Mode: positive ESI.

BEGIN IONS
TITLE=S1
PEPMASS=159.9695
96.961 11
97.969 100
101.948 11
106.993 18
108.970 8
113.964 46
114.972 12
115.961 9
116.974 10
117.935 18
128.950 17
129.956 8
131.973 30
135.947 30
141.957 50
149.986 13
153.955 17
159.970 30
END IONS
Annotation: Likely inorganic or metal-containing ion. Retention time: 10.0 min.

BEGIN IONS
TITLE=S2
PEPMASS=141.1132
98.074 5
112.087 17 C5H10N3+ loss of CH3N
139.049 5
141.114 100 C6H13N4+ (precursor)
END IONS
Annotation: Tentatively Methenamine, C1N2CN3CN1CN(C2)C3 (C6H12N4, [M+H]+). Retention time: 8.9 min.
Possible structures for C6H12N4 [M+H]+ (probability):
Methenamine, C1N2CN3CN1CN(C2)C3, p=60%
1,3,5-triazatricyclo[3.3.1.03,7]nonan-7-amine, NC12CN3CN(CN1C3)C2, p=8%
1,3,5,7-tetrazatricyclo[5.1.1.13,5]decane, C1N2CN1CN1CN(C1)C2, p=3%
something else, p=29%

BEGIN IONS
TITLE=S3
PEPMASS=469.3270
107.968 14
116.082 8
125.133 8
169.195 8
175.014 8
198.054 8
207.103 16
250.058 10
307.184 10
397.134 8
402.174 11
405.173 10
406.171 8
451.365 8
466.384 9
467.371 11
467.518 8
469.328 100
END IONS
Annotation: Ion formula probably C28H46NaO4+. This ion alone may not settle the call. Retention time: 9.4 min.

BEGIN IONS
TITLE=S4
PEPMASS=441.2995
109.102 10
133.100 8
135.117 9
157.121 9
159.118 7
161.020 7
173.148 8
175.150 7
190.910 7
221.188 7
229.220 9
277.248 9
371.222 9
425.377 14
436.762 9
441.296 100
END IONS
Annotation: Ion formula probably C26H42NaO4+. This ion alone may not settle the call. Retention time: 8.8 min.

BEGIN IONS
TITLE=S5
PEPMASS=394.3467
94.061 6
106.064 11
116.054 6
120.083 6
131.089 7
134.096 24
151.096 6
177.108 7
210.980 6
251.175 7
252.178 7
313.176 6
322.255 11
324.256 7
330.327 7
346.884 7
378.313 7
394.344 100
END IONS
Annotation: Ion formula probably C28H44N+. A better scan would help confirm this. Retention time: 9.2 min.

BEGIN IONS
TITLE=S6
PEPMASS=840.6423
109.025 4
117.091 6 C6H13O2+
118.063 4
123.120 4
160.143 4
194.142 5
226.803 4
227.201 100 C14H27O2+
228.200 23
229.205 4
294.893 4
295.214 4
311.323 4
469.118 4
640.434 4
771.398 4
831.122 4
840.638 63 C44H90NO13+ (precursor)
END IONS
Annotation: Likely CCCCCCCCCCCC(=O)OCCOCCOCCOCCOCCOCCOCCOCCOCCOCCOC(=O)CCCCCCCCCCC or a close isomer (C44H86O13, [M+NH4]+). Retention time: 9.1 min.
Possible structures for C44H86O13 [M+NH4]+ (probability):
CCCCCCCCCCCC(=O)OCCOCCOCCOCCOCCOCCOCCOCCOCCOCCOC(=O)CCCCCCCCCCC, p=75%
something else, p=25%

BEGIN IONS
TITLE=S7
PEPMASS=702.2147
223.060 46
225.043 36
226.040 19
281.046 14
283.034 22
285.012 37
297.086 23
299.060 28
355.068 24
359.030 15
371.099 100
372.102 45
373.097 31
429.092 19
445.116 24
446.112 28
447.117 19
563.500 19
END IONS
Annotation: Likely siloxane background ion. Retention time: 8.8 min.

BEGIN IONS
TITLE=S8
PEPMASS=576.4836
130.158 9
153.053 9 C8H9O3+
177.121 8
199.168 11 C12H23O2+
227.201 100 C14H27O2+
228.203 14
229.207 7
243.949 8
253.183 9
255.212 9 C19H27+
261.122 10
266.259 7
270.221 10 C19H28N+
283.265 9
504.290 8
531.430 8
574.533 12
576.482 26 C32H66NO7+ (precursor)
END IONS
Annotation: [M+NH4]+ of C32H62O7; a weak lead is CCCCCCCCCCCC(=O)OCCOCCOCCOCCOC(=O)CCCCCCCCCCC or something close to it. Class: Glycerolipids. A better scan would help confirm this. Retention time: 9.4 min.
Possible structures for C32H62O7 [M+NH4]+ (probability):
CCCCCCCCCCCC(=O)OCCOCCOCCOCCOC(=O)CCCCCCCCCCC, p=59%
something else, p=41%

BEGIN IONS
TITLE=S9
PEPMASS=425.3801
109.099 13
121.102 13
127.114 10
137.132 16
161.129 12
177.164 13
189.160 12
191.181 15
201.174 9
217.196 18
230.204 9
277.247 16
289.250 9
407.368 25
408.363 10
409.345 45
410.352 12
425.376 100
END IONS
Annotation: The ion is C30H49O+. Retention time: 8.8 min.

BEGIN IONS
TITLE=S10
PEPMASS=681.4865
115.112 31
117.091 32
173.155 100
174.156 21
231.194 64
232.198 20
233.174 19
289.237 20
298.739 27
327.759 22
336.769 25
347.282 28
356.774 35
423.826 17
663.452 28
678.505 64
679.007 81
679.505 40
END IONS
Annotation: Ion formula probably C42H67NO4P+. What was isolated is the M+1 isotope of that ion. Retention time: 9.5 min.

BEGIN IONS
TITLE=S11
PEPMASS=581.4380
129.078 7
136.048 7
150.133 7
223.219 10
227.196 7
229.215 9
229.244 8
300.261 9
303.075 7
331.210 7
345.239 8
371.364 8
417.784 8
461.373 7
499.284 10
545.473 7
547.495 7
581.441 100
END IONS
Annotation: The ion is C32H62NaO7+. This ion alone may not settle the call. Retention time: 9.4 min.

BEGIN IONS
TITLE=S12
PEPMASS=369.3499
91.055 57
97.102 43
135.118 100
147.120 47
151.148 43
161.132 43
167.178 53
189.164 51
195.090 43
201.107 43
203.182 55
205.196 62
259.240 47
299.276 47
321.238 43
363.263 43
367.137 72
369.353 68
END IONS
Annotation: Ion formula probably C27H45+. A better scan would help confirm this. Retention time: 9.7 min.

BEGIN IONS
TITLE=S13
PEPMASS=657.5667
123.942 9
135.116 8 C10H15+
173.152 9 C10H21O2+
202.035 10
213.968 9
221.135 8 C10H21O5+
266.257 8
270.849 9
339.288 100 C21H39O3+
340.289 28
341.299 15 C21H41O3+
357.296 10 C21H41O4+
358.299 10
603.534 72 C39H71O4+ loss of 3 H2O
604.536 17
622.547 11
629.900 9
639.559 11 C39H75O6+ loss of H2O
END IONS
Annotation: Ion formula probably C39H77O7+. Retention time: 8.9 min.

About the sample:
Sample origin: Homo sapiens
Acquired on: maXis
Material: skin swab
Study: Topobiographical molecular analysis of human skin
